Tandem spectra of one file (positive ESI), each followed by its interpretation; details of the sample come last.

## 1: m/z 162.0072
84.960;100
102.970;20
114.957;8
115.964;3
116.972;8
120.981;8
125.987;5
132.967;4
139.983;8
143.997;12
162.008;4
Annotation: Reads as inorganic or metal-containing ion. Eluted at 8.7 min.

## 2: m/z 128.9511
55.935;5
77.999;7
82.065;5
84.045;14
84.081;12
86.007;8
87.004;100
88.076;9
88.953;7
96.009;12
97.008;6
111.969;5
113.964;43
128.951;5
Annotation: Unassigned. Eluted at 8.7 min.

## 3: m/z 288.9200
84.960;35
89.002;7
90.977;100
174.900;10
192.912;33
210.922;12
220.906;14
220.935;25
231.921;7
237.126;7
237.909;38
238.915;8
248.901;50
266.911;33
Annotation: Reads as inorganic or metal-containing ion. Eluted at 8.7 min.

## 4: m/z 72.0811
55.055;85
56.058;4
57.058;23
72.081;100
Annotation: Composition C4H10N+; not identified further. Eluted at 8.7 min.
Fragment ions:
55.055 = C4H7+ (loss of NH3)
72.081 = C4H10N+ precursor

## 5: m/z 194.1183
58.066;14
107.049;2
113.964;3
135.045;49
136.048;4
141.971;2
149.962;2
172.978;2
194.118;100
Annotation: Ion formula probably C11H16NO2+. Eluted at 8.7 min.
Ranked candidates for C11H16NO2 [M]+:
41% (3-carboxyphenyl)methyl-trimethylazanium, C[N+](C)(C)Cc1cccc(C(=O)O)c1
5% (4-carboxyphenyl)methyl-trimethylazanium, C[N+](C)(C)Cc1ccc(C(=O)O)cc1
54% none of these
Fragment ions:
58.066 = C3H8N+
107.049 = C7H7O+ (loss of C4H9NO)
135.045 = C8H7O2+ (loss of C3H9N)
194.118 = C11H16NO2+ precursor

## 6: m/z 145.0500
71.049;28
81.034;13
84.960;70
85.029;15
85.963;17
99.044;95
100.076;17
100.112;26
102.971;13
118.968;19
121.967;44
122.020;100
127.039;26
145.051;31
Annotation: Composition C6H9O4+; not identified further. Some main peaks are unassigned, so the spectrum may be mixed. Eluted at 8.7 min.

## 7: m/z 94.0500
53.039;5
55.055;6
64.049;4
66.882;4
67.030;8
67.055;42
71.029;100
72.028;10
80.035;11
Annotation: Unknown. Eluted at 8.8 min.

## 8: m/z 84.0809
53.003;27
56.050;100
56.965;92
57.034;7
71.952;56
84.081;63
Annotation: Composition C5H10N+; not identified further. Eluted at 8.8 min.

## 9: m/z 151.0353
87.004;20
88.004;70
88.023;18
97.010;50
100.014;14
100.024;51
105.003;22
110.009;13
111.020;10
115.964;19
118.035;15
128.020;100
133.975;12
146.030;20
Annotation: Likely magnesium adduct ion: MgC5H7N2O2+. A better scan would help confirm this. Eluted at 8.8 min.

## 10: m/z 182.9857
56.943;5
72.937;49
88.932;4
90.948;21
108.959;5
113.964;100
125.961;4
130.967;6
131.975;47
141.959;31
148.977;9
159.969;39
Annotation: Reads as inorganic or metal-containing ion. Eluted at 8.8 min.

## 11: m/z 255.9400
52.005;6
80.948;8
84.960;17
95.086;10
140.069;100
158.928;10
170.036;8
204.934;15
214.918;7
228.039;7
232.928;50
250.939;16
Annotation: Reads as inorganic or metal-containing ion. Eluted at 8.8 min.

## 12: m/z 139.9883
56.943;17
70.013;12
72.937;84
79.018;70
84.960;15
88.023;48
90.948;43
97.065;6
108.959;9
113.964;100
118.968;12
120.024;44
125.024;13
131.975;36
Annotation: Reads as inorganic or metal-containing ion. A better scan would help confirm this. Eluted at 8.8 min.

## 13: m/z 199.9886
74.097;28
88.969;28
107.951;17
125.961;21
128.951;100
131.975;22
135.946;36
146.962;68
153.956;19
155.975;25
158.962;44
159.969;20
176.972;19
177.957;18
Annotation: Reads as inorganic or metal-containing ion. Eluted at 8.8 min.

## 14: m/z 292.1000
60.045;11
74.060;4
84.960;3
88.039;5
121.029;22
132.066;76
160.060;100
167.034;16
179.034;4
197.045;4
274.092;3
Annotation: Tentative formulas, best first: C9H19NNaO8+, score 0.52. Top candidate: [M+Na]+ of C9H19NO8. Assuming C9H19NNaO8+: fragments: 197.045 C9H9O5+, 167.034 C8H7O4+, 160.060 C6H10NO4+, 132.066 C5H10NO3+, 121.029 C7H5O2+, 88.039 C3H6NO2+, 74.060 C3H8NO+, 60.045 C2H6NO+. Eluted at 8.8 min.

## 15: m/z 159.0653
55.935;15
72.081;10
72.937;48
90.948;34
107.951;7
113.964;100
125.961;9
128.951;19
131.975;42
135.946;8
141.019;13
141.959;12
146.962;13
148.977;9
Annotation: Composition C7H11O4+; not identified further. Possibly formed in the source. Some main peaks are unassigned, so the spectrum may be mixed. Eluted at 8.9 min.

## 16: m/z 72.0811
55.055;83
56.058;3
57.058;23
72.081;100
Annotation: Composition C4H10N+; not identified further. Eluted at 8.9 min.
Fragment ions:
55.055 = C4H7+ (loss of NH3)
72.081 = C4H10N+ precursor

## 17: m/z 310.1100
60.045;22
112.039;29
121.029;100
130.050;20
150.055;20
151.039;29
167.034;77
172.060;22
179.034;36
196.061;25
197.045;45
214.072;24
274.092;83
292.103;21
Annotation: By mass alone: 130.050 C5H8NO3+, 112.039 C5H6NO2+, 60.045 C2H6NO+. Eluted at 8.9 min.

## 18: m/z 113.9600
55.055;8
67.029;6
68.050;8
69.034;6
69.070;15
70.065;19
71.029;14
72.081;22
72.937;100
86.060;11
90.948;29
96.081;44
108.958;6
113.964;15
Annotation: No confident match or formula. Eluted at 8.9 min.

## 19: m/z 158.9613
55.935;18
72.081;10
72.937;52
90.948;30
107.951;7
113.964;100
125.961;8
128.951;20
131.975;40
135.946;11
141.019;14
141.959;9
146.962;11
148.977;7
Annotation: Reads as inorganic or metal-containing ion. Eluted at 8.9 min.

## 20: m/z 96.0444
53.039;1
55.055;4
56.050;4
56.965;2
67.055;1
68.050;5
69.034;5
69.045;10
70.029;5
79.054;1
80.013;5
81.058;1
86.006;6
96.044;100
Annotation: Ion C5H6NO+, likely [M+H]+ of C5H5NO; structure open. Eluted at 8.9 min.

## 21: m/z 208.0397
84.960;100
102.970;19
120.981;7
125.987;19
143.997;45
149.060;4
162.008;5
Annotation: Likely calcium adduct ion: CaC7H10N3O2+. Eluted at 9.0 min.

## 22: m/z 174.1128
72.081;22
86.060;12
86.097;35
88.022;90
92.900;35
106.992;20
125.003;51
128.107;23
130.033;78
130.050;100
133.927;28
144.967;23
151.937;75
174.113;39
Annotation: Ion C8H16NO3+, likely [M+H]+ of C8H15NO3; structure open. Some main peaks are unassigned, so the spectrum may be mixed. Eluted at 9.0 min.

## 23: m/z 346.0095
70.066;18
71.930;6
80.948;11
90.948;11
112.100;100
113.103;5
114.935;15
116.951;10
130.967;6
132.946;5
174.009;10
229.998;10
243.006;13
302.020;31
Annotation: Mass differences fit CO2 to 302.020. By mass alone: 70.066 C4H8N+. Eluted at 9.0 min.

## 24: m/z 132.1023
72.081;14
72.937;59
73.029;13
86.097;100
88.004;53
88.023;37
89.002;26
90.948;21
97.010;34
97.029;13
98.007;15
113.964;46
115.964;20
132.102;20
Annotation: Ion C6H14NO2+, likely [M+H]+ of C6H13NO2; structure open. Some main peaks are unassigned, so the spectrum may be mixed. Eluted at 9.0 min.

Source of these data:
Sample origin: Mus musculus
MS platform: Q Exactive
Sample: time: 10 weeks; material: blood plasma
Data set: 2018 Mouse intermittent hypoxia (IH) - Blood plasma
